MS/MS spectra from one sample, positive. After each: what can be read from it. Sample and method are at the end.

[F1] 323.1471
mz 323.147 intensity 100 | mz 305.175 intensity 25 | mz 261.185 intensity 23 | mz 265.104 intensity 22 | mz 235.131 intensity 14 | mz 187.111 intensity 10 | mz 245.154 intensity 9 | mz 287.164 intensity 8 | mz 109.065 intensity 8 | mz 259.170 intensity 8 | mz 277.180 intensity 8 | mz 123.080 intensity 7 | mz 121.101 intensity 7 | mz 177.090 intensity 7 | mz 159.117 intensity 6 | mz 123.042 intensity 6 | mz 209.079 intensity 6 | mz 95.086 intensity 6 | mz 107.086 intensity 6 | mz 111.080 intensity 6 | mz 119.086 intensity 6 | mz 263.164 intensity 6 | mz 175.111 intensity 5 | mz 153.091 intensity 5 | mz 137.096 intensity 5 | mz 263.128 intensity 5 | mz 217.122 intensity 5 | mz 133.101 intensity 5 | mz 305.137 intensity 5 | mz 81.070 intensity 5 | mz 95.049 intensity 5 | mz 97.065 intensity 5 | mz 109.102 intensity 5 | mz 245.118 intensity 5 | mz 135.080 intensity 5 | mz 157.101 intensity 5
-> Losses from the precursor: H2O to 305.137, C6H10O4 to 177.090. Ion formula probably C15H24NaO6+. It comes off at 8.3 min.

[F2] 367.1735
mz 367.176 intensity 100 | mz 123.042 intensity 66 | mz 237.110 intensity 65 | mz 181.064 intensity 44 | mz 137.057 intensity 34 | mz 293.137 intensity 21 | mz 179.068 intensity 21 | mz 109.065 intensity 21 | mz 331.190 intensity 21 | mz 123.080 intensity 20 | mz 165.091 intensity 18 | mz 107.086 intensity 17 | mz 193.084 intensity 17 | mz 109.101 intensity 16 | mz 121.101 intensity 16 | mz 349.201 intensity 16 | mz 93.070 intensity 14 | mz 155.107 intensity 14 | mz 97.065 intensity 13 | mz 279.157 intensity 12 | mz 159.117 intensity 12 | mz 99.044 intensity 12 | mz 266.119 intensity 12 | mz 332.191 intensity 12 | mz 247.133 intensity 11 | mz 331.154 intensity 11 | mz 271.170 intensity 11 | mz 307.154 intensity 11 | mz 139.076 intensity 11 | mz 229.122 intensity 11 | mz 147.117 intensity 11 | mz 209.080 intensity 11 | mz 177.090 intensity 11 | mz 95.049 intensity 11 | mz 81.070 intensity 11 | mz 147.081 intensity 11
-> Small ions: 123.080 C8H11O+, 109.065 C7H9O+, 107.086 C8H11+. Formula: undetermined. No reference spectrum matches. It comes off at 8.3 min.

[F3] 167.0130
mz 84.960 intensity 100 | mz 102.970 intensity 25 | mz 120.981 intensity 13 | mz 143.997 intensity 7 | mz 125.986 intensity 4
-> Likely inorganic or metal-containing ion. It comes off at 8.4 min.

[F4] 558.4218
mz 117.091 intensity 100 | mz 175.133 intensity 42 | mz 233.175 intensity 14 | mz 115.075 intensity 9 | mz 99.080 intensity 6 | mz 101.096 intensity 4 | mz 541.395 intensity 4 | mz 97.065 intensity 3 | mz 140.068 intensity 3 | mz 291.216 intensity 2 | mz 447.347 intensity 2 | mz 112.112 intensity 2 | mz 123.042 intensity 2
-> Main product ions: 233.175 C12H25O4+, 175.133 C9H19O3+, 117.091 C6H13O2+, 115.075 C6H11O2+. [M+NH4]+ of C27H56O10; best candidate, uncertain: PPG (9), CC(O)COC(C)COC(C)COC(C)COC(C)COC(C)COC(C)COC(C)COC(C)CO. Class: Organooxygen compounds. It comes off at 8.4 min.
Structure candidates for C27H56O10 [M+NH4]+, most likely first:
  PPG (9), CC(O)COC(C)COC(C)COC(C)COC(C)COC(C)COC(C)COC(C)COC(C)CO 0.67
  other 0.33

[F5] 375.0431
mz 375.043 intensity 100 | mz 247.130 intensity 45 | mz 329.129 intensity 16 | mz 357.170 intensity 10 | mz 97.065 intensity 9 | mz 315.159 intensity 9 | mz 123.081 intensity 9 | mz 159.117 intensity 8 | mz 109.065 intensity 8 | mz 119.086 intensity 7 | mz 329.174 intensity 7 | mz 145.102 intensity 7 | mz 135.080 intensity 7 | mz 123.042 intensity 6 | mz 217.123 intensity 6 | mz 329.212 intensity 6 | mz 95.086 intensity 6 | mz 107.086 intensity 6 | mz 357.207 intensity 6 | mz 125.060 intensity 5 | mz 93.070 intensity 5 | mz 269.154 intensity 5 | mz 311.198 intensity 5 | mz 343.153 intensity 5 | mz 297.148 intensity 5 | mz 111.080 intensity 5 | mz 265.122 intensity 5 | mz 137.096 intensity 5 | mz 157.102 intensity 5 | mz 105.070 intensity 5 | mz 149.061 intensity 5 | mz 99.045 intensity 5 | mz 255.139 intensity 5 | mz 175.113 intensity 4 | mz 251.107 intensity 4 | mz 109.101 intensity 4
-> Small ions: 159.117 C12H15+, 123.081 C8H11O+, 97.065 C6H9O+. Formula: undetermined. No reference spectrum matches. It comes off at 8.5 min.

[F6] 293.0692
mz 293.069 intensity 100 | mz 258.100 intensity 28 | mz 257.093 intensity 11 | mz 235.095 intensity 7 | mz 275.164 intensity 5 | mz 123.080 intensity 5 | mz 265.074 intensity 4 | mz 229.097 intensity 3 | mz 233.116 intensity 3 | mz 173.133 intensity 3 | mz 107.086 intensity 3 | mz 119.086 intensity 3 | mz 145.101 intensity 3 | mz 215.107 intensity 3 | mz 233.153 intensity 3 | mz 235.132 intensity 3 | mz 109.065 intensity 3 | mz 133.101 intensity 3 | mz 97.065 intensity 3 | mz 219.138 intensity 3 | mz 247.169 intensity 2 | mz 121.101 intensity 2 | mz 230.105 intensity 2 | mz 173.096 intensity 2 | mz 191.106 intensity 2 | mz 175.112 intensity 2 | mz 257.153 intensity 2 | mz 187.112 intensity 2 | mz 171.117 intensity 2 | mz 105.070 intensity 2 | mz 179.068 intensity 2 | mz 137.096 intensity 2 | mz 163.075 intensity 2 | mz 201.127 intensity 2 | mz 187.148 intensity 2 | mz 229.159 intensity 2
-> Losses from the precursor: CO to 265.074, HCl to 257.093. Small ions: 123.080 C8H11O+, 119.086 C9H11+, 107.086 C8H11+. Ranked ion formulas (unconfirmed): C14H14ClN2O3+ 0.12. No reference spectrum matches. It comes off at 8.5 min.

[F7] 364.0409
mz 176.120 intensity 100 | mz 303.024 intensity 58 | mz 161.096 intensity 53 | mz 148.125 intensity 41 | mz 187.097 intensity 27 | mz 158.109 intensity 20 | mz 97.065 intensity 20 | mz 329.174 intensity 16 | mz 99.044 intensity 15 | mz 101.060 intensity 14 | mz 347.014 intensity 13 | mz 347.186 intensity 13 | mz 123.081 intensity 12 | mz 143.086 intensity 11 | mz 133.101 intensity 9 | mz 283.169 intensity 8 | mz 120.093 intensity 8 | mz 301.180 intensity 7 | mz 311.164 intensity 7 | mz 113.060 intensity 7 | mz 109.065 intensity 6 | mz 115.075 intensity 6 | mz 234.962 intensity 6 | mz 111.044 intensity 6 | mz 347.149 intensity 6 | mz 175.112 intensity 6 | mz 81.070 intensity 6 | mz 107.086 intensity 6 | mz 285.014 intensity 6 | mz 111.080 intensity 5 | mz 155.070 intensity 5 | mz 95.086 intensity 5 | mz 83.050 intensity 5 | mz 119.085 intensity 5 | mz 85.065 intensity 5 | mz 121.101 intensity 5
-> Losses from the precursor: NH3 to 347.014. Small ions: 101.060 C5H9O2+, 99.044 C5H7O2+, 97.065 C6H9O+. Formula: undetermined. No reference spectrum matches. It comes off at 8.5 min.

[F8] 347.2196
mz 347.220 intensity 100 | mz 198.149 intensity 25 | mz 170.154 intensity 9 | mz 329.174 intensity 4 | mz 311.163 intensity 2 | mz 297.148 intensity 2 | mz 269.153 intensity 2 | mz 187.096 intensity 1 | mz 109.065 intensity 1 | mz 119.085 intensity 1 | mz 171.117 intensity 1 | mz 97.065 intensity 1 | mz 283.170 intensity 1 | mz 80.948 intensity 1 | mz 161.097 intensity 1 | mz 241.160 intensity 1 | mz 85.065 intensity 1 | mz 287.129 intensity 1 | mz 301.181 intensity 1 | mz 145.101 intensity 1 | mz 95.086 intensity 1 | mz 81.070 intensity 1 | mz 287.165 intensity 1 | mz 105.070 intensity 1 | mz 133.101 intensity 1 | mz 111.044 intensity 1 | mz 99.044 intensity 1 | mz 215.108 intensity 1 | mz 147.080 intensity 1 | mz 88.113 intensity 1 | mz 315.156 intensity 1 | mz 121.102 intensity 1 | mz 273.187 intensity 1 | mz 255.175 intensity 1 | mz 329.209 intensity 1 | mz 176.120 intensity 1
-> Ion formula C19H32NaO4+; adduct and structure open. This ion alone may not settle the call. It comes off at 8.5 min.

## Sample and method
Source given for the study: environmental samples
Instrument: Q Exactive
Sample: extract: PPL solid-phase extraction, methanol eluate; setting: dark incubation experiment; material: seawater dissolved organic matter extract
Project: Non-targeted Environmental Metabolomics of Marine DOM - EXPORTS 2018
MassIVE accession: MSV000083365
